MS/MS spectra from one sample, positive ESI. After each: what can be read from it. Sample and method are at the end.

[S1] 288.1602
(84.0415,37)
(86.1004,36)
(110.0695,129)
(116.0711,198) C5H10NO2+
(123.1223,37)
(128.0604,84)
(129.0691,48) C10H9+
(131.0867,63)
(146.0603,39)
(156.0788,40)
(156.1036,39)
(157.0894,44)
(158.0745,40)
(160.0734,37)
(172.1132,76)
(186.0892,265) C12H12NO+
(187.0905,36)
(189.1612,41) C14H21+ (loss of C3HNO3)
(199.0817,71)
(200.1093,112)
(214.1369,37)
(215.0699,36)
(215.0960,36)
(242.1546,1000) C16H20NO+ (loss of CH2O2)
(243.1541,134)
(246.0970,41)
(251.1496,58)
(267.0780,40)
What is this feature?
Likely formula C17H21NO3 ([M+H]+, ion C17H22NO3+). Confidence 0.89. RT = 3.6 min.
Candidates for C17H21NO3 [M+H]+, with the chance of each: 3-cyclohexyl-2-(3-oxo-1H-isoindol-2-yl)propanoic acid, O=C(O)C(CC1CCCCC1)N1Cc2ccccc2C1=O 0.19; not listed 0.81

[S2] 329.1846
(86.0954,32)
(87.1000,15)
(94.0275,65) C5H4NO+
(102.0508,13)
(118.0643,23)
(119.0737,13)
(120.0433,52) C7H6NO+
(120.0695,17)
(144.0811,20)
(146.0028,12)
(148.0749,1000) C9H10NO+
(149.0777,78)
(150.0796,14)
(152.0359,30)
(160.0763,15)
(182.0982,19)
(185.1652,18)
(187.9610,13)
(208.0965,953) C11H14NO3+
(209.0995,120)
(210.0998,15)
(244.1246,12)
(263.9974,13)
(273.1107,15)
(283.1738,14)
(299.1819,15)
(312.1306,12)
(329.1851,907) C19H25N2O3+ precursor
Annotation?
Ion formula probably C19H25N2O3+. Confidence 0.67. RT = 3.5 min

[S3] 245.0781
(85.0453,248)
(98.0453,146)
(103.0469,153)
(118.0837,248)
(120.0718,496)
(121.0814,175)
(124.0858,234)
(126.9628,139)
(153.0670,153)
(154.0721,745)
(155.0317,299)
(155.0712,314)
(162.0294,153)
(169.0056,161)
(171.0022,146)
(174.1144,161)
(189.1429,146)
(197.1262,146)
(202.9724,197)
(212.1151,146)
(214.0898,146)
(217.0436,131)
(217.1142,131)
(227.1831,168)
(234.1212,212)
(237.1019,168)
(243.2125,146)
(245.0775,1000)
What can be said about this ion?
Composition C12H14NaO4+; not identified further. Another ion of the same compound would help confirm this. Much of the strong signal is not assigned to this ion. RT = 3.5 min

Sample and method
Organism: Escherichia coli
Acquired on: maXis 4G
Study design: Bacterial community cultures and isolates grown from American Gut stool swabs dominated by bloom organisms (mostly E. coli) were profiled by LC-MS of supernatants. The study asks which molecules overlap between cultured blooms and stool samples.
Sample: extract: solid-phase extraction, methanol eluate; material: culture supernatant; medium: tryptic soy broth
Dataset: AMG Bloom Attack
Accession: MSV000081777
